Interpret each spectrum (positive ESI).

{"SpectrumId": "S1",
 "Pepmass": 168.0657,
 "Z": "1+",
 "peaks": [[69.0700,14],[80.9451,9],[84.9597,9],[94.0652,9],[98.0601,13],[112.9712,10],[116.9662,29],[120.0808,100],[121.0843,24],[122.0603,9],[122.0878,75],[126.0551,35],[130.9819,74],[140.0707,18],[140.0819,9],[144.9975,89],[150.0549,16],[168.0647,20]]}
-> Ion C8H10NO3+, likely [M+H]+ of C8H9NO3; structure open. Much of the strong signal is not assigned to this ion. Retention 0.8 min.

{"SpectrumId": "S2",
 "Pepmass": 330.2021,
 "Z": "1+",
 "peaks": [[56.0498,3],[70.0652,100,"C4H8N+"],[72.0808,5,"C4H10N+"],[74.0601,10,"C3H8NO+"],[84.0444,3],[84.0808,4,"C5H10N+"],[86.0964,19,"C5H12N+"],[110.0713,2],[116.0706,5,"C5H10NO2+"],[162.0549,5,"C9H8NO2+ loss of C6H20N2O3"],[171.1128,7,"C8H15N2O2+ loss of C7H13NO3"],[183.1493,4],[199.1077,8,"C9H15N2O3+ loss of C6H13NO2"],[211.1441,3],[217.1183,15,"C9H17N2O4+ loss of C6H11NO"],[229.1547,22,"C11H21N2O3+ loss of C4H7NO2"],[312.1916,2],[330.2024,20,"C15H28N3O5+ precursor"]]}
-> Ion C15H28N3O5+, likely [M+H]+ of C15H27N3O5; structure open. Estimated probability 0.99. Retention 2.2 min.
Ranked candidates for C15H27N3O5 [M+H]+: Thr-Ile-Pro, CCC(C)C(NC(=O)C(N)C(C)O)C(=O)N1CCCC1C(=O)O (0.18); Thr-Pro-Ile, CCC(C)C(NC(=O)C1CCCN1C(=O)C(N)C(C)O)C(=O)O (0.04); other (0.78)

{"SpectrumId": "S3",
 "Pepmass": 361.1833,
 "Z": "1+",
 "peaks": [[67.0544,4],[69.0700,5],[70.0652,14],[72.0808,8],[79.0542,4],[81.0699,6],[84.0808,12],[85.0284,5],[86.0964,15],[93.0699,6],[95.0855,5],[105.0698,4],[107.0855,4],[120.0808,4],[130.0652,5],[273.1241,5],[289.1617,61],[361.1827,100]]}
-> Small ions: 130.0652 C9H8N+, 120.0808 C8H10N+, 107.0855 C8H11+, 105.0698 C8H9+, 95.0855 C7H11+, 93.0699 C7H9+, 86.0964 C5H12N+, 85.0284 C4H5O2+, 84.0808 C5H10N+, 81.0699 C6H9+, 79.0542 C6H7+, 72.0808 C4H10N+, 70.0652 C4H8N+, 69.0700 C5H9+, 67.0544 C5H7+. Retention 2.4 min.

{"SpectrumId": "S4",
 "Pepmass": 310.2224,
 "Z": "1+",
 "peaks": [[59.0494,100,"C3H7O+"],[70.0652,6],[72.0809,3],[81.0699,3],[84.0808,3],[86.0963,3],[91.0542,3],[93.0698,2],[103.0754,15,"C5H11O2+"],[117.0910,8,"C6H13O2+ loss of C8H19NO4"],[121.0647,6,"C8H9O+ loss of C6H23NO5"],[131.0703,88,"C6H11O3+ loss of C8H21NO3"],[135.1017,3],[175.1331,3],[189.1123,4],[219.1596,4,"C11H23O4+ loss of C3H9NO2"],[228.0478,4],[265.1646,49,"C12H25O6+ loss of C2H7N"]]}
-> Ion C14H32NO6+, likely [M+NH4]+ of C14H28O6; structure open. Estimated probability 0.85. Retention 2.4 min.

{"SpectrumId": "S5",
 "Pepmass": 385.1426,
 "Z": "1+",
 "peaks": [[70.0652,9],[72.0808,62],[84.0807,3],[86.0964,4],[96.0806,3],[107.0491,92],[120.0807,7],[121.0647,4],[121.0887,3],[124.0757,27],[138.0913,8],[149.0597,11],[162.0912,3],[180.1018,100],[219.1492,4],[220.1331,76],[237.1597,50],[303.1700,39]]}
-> Ranked ion formulas (unconfirmed): C17H25N2O6S+ 0.60; C20H22ClN4O2+ 0.40. Top candidate: [M+H]+ of C17H24N2O6S. If C17H25N2O6S+: peaks explained: 303.1700 C17H23N2O3+, 237.1597 C13H21N2O2+, 220.1331 C13H18NO2+, 219.1492 C13H19N2O+, 180.1018 C10H14NO2+, 149.0597 C9H9O2+, 138.0913 C8H12NO+, 124.0757 C7H10NO+, 121.0647 C8H9O+, 120.0807 C8H10N+, 107.0491 C7H7O+, 86.0964 C5H12N+, 72.0808 C4H10N+, 70.0652 C4H8N+. Retention 2.4 min.

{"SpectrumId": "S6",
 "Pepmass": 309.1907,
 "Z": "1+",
 "peaks": [[55.0546,6,"C4H7+"],[59.0494,100,"C3H7O+"],[67.0544,10,"C5H7+"],[79.0543,8,"C6H7+"],[81.0699,15,"C6H9+"],[91.0542,6,"C7H7+"],[93.0699,9,"C7H9+"],[95.0491,10,"C6H7O+"],[95.0855,6,"C7H11+"],[103.0753,9,"C5H11O2+"],[105.0699,6,"C8H9+"],[107.0491,6,"C7H7O+"],[107.0854,6,"C8H11+"],[109.0648,6,"C7H9O+"],[131.0703,47,"C6H11O3+ loss of C8H18O4"],[144.0807,5],[273.1849,7],[291.1956,14]]}
-> Best ion formula, uncertain: C14H29O7+. This spectrum alone may not be enough to confirm it. Estimated probability 0.73. Retention 2.5 min.

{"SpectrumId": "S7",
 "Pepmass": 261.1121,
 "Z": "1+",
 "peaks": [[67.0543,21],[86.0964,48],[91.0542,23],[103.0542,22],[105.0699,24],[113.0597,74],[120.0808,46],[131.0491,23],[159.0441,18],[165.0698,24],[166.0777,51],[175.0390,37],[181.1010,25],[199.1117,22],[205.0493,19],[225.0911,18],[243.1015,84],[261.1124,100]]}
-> Mass differences fit H2O to 243.1015, 2 H2O to 225.0911, C4H8 to 205.0493. Small ions: 120.0808 C8H10N+, 113.0597 C6H9O2+, 105.0699 C8H9+, 103.0542 C8H7+, 91.0542 C7H7+, 86.0964 C5H12N+, 67.0543 C5H7+. Retention 2.5 min.

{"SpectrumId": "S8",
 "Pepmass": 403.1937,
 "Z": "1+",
 "peaks": [[273.1674,5,"C12H26NaO5+ loss of C5H6O4"],[331.1729,17,"C14H28NaO7+ loss of C3H4O2"],[331.2086,100,"C15H32NaO6+ loss of C2O3"]]}
-> Ion C17H32NaO9+, likely [M+Na]+ of C17H32O9; structure open. Estimated probability 0.83. Retention 2.6 min.
Ranked candidates for C17H32O9 [M+Na]+: C=COCCOCCOCCOCCOCCOCCOCCC(=O)O (0.43); C=CCOCCOCCOCCOCCOCCOCCOCC(=O)O (0.20); other (0.37)

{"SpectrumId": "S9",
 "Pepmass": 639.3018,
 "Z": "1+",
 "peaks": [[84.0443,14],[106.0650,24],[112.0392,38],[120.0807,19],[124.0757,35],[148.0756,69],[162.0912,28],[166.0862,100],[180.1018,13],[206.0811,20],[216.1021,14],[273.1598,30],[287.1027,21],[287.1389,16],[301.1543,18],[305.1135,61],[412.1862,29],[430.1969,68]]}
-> Small ions: 124.0757 C7H10NO+, 120.0807 C8H10N+, 112.0392 C5H6NO2+, 106.0650 C7H8N+, 84.0443 C4H6NO+. Ranked ion formulas (unconfirmed): C33H43N4O9+ 0.09. Retention 2.6 min.

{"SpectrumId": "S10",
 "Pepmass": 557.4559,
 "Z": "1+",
 "peaks": [[55.0546,14,"C4H7+"],[59.0494,100,"C3H7O+"],[67.0543,24,"C5H7+"],[69.0700,12,"C5H9+"],[79.0543,12,"C6H7+"],[81.0699,33,"C6H9+"],[85.0285,11,"C4H5O2+"],[91.0543,13,"C7H7+"],[93.0700,14,"C7H9+"],[95.0855,26,"C7H11+"],[105.0699,20,"C8H9+"],[107.0855,11,"C8H11+"],[117.0909,12,"C6H13O2+"],[119.0855,22,"C9H11+"],[131.0704,22,"C6H11O3+"],[131.0852,14,"C10H11+"],[145.1013,10,"C11H13+"],[557.4562,57,"C36H61O4+ precursor"]]}
-> Best ion formula, uncertain: C36H61O4+. This spectrum alone may not be enough to confirm it. Estimated probability 0.65. Retention 3.0 min.

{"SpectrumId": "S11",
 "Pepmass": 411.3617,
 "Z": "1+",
 "peaks": [[55.0546,3],[67.0544,5,"C5H7+"],[69.0700,7,"C5H9+"],[79.0542,2],[81.0699,13,"C6H9+"],[83.0855,3],[91.0542,2],[93.0699,5,"C7H9+"],[95.0855,12,"C7H11+"],[105.0699,4],[107.0856,3],[109.1012,6,"C8H13+"],[121.1011,6,"C9H13+"],[123.1168,3],[135.0805,6,"C9H11O+"],[149.0961,100,"C10H13O+"],[189.1274,3],[411.3622,4,"C29H47O+ precursor"]]}
-> Ion C29H47O+, likely [M+H]+ of C29H46O; structure open. Class: Prenol lipids. Estimated probability 0.83. Retention 3.0 min.
Ranked candidates for C29H46O [M+H]+: CC(C)=CCCC(C)CCCC(C)=CCCC1(C)CCc2cc(C)c(C)c(C)c2O1 (0.13); CC(C)=CCCC(C)=CCCC(C)CCCC1(C)CCc2c(C)cc(C)c(C)c2O1 (in silico) (0.07); other (0.80)

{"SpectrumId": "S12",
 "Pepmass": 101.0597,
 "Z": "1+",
 "peaks": [[53.0390,2],[55.0546,88,"C4H7+ loss of CH2O2"],[56.0498,3],[59.0494,22,"C3H7O+ loss of C2H2O"],[59.0607,100],[60.0447,8],[83.0492,9,"C5H7O+ loss of H2O"],[101.0598,25,"C5H9O2+ precursor"]]}
-> Composition C5H9O2+; not identified further. May be an in-source fragment. Estimated probability 1.00. Retention 3.5 min.

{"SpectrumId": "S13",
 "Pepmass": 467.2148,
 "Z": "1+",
 "peaks": [[57.0702,2,"C4H9+"],[101.0597,11,"C5H9O2+"],[344.0553,2],[467.2148,100,"C24H32N2NaO6+ precursor"]]}
-> Tentatively JBIR-94, COc1cc(CCC(=O)NCCCCNC(=O)CCc2ccc(O)c(OC)c2)ccc1O (C24H32N2O6, [M+Na]+). Another ion of the same compound would help confirm this. Estimated probability 0.60. Retention 4.6 min.

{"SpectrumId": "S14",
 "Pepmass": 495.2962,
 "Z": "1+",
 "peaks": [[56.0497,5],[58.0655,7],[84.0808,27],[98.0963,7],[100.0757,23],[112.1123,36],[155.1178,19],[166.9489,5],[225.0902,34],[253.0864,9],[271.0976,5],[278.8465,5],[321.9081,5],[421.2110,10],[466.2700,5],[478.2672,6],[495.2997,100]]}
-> Ranked ion formulas (unconfirmed): C28H39N4O4+ 0.76. Top candidate: [M+H]+ of C28H38N4O4. If C28H39N4O4+: fragment formulas: 466.2700 C27H36N3O4+, 421.2110 C25H29N2O4+, 253.0864 C16H13O3+, 225.0902 C15H13O2+, 155.1178 C8H15N2O+, 112.1123 C7H14N+, 100.0757 C5H10NO+, 98.0963 C6H12N+, 84.0808 C5H10N+, 58.0655 C3H8N+, 56.0497 C3H6N+. Retention 5.0 min.

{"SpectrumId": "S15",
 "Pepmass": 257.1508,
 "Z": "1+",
 "peaks": [[56.0498,36,"C3H6N+"],[57.0701,27,"C4H9+"],[70.0651,24,"C4H8N+ loss of C9H9N5"],[74.0597,27],[81.0446,22,"C4H5N2+ loss of C9H12N4"],[97.0761,35,"C5H9N2+ loss of C8H8N4"],[110.0711,34,"C5H8N3+ loss of C8H9N3"],[120.0558,26,"C6H6N3+ loss of C7H11N3"],[122.0711,43,"C6H8N3+ loss of C7H9N3"],[134.0705,38,"C7H8N3+ loss of C6H9N3"],[136.0871,100,"C7H10N3+ loss of C6H7N3"],[148.0870,36,"C8H10N3+ loss of C5H7N3"],[159.0662,30,"C8H7N4+ loss of C5H10N2"],[163.0982,27,"C8H11N4+ loss of C5H6N2"],[175.0975,32,"C9H11N4+ loss of C4H6N2"],[189.9910,25],[216.1245,48,"C11H14N5+ loss of C2H3N"],[239.1576,26]]}
-> Best ion formula, uncertain: C13H17N6+. Estimated probability 0.66. Retention 5.2 min.

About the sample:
Source: Mus musculus
Acquired on: Q Exactive
Study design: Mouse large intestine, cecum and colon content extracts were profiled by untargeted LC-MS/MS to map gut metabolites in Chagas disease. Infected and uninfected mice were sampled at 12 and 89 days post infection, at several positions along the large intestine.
Sample metadata: material: colon contents; treatment: uninfected control; time: 12 days post infection; method: reverse phase C8, positive ESI, Q Exactive Plus, ddMS2
Data set: Mice GIMap Large-Intestine Positive
MassIVE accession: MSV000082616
